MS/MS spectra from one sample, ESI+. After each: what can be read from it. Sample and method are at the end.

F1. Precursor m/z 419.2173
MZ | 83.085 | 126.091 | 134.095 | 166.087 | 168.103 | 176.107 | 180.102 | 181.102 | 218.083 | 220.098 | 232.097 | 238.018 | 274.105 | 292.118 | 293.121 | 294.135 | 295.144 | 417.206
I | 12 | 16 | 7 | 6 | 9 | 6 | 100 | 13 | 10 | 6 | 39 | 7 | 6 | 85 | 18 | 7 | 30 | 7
By mass alone: 134.095 C9H12N+, 83.085 C6H11+. No formula scored well. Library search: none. RT = 257 s

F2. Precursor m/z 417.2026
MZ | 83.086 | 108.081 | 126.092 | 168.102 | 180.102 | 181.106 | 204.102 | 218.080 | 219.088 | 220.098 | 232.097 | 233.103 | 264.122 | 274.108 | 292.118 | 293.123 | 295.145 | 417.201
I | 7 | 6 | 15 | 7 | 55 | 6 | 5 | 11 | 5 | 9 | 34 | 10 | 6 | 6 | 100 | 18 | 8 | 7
By mass alone: 168.102 C9H14NO2+, 108.081 C7H10N+, 83.086 C6H11+. Ranked ion formulas (unconfirmed): C22H29N2O6+ (score 0.44, explains 79%). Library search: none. RT = 258 s

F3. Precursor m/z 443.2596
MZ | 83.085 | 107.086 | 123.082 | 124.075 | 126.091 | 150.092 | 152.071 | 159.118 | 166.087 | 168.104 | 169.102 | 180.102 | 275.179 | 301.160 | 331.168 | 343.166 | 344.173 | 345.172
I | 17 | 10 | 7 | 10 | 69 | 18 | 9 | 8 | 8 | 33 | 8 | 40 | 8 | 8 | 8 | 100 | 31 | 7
By mass alone: 152.071 C8H10NO2+, 150.092 C9H12NO+, 126.091 C7H12NO+, 107.086 C8H11+, 83.085 C6H11+. No formula scored well. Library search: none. RT = 285 s

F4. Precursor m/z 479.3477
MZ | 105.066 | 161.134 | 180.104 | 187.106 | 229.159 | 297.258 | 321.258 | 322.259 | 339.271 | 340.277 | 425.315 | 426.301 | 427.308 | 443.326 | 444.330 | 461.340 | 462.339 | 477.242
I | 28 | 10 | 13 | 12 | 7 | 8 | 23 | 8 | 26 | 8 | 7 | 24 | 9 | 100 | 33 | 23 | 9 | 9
Likely formula C27H46N2O5 ([M+H]+, ion C27H47N2O5+). Likely class: Steroids and steroid derivatives. RT = 288 s.
Peaks:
- 105.066 = C3H9N2O2+
- 187.106 = C8H15N2O3+
- 229.159 = C16H21O+
- 297.258 = C22H33+
- 321.258 = C24H33+
- 425.315 = C27H41N2O2+
- 426.301 = C27H40NO3+
- 443.326 = C27H43N2O3+
Possible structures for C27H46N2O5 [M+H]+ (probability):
- CC(CCC(=O)NCC(N)C(=O)O)C1CCC2C3CCC4CC(O)CCC4(C)C3CC(O)C12C (in silico), p=0.14
- CC(CCC(=O)NC(CN)C(=O)O)C1CCC2C3CCC4CC(O)CCC4(C)C3CC(O)C12C (in silico), p=0.05
- CC(CCC(=O)NC(CO)C(N)=O)C1CCC2C3CCC4CC(O)CCC4(C)C3CC(O)C12C (in silico), p=0.03
- none of these, p=0.78

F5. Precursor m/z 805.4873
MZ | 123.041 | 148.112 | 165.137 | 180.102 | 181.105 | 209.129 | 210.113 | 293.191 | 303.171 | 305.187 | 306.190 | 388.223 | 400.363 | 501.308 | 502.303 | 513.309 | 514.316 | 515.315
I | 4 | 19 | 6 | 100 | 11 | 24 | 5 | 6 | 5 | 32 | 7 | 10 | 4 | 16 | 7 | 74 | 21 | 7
By mass alone: 165.137 C10H17N2+, 148.112 C10H14N+. No formula scored well. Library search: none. RT = 295 s

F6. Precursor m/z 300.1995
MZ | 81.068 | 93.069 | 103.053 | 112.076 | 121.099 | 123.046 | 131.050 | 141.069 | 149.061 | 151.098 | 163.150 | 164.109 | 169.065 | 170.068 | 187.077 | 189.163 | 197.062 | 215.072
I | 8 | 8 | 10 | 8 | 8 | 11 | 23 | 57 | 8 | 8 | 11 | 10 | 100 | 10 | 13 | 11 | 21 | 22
By mass alone: 112.076 C6H10NO+, 93.069 C7H9+. No formula scored well. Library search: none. RT = 305 s

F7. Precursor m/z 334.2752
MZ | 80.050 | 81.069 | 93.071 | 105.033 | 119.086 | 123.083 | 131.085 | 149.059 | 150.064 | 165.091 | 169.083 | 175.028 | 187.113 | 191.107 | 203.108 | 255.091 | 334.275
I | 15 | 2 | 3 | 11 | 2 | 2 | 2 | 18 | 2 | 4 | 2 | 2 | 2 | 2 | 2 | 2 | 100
Ion formula C21H36NO2+; adduct and structure open. A better scan would help confirm this. RT = 312 s.
Peaks:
- 80.050 = C5H6N+
- 81.069 = C6H9+
- 105.033 = C7H5O+
- 119.086 = C9H11+
- 131.085 = C10H11+
- 149.059 = C9H9O2+
- 165.091 = C10H13O2+
- 191.107 = C12H15O2+
- 334.275 = C21H36NO2+ precursor
Possible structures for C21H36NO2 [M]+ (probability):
- 16-pyridin-1-ium-1-ylhexadecanoic acid, O=C(O)CCCCCCCCCCCCCCC[n+]1ccccc1, p=0.21
- none of these, p=0.79

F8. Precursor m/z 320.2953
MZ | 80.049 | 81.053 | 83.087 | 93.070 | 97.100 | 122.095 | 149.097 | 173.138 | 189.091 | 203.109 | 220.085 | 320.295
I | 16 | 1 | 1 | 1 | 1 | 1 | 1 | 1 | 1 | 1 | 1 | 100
Best ion formula, uncertain: C21H38NO+. A better scan would help confirm this. RT = 315 s.
Peaks:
- 80.049 = C5H6N+
- 320.295 = C21H38NO+ precursor

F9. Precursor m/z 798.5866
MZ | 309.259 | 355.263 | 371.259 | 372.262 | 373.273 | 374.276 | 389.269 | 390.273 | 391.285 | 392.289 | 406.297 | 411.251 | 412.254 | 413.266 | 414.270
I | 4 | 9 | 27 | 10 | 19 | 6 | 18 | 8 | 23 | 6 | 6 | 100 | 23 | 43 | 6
Best ion formula, uncertain: C48H80NO8+. This ion alone may not settle the call. RT = 344 s.
Peaks:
- 355.263 = C24H35O2+
- 371.259 = C24H35O3+
- 373.273 = C24H37O3+
- 389.269 = C24H37O4+
- 391.285 = C24H39O4+
- 411.251 = C26H35O4+
- 413.266 = C26H37O4+

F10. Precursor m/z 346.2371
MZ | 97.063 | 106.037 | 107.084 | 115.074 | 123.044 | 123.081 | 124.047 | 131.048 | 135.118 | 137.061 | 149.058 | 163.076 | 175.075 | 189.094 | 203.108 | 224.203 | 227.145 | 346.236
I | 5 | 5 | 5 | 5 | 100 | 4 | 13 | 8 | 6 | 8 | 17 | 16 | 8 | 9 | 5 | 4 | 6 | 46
Ion formula C21H32NO3+; adduct and structure open. Likely class: Phenols. A better scan would help confirm this. RT = 353 s.
Peaks:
- 107.084 = C8H11+
- 115.074 = C6H11O2+
- 123.044 = C7H7O2+
- 123.081 = C8H11O+
- 131.048 = C9H7O+
- 175.075 = C11H11O2+
- 346.236 = C21H32NO3+ precursor

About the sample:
Species: Homo sapiens
Mass spectrometer: maXis
Preparation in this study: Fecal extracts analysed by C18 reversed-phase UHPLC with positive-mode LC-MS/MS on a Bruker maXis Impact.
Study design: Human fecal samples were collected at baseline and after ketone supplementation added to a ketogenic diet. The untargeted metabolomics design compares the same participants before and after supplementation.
Treatment: baseline before ketone supplementation
Time: baseline
Material: feces
Method: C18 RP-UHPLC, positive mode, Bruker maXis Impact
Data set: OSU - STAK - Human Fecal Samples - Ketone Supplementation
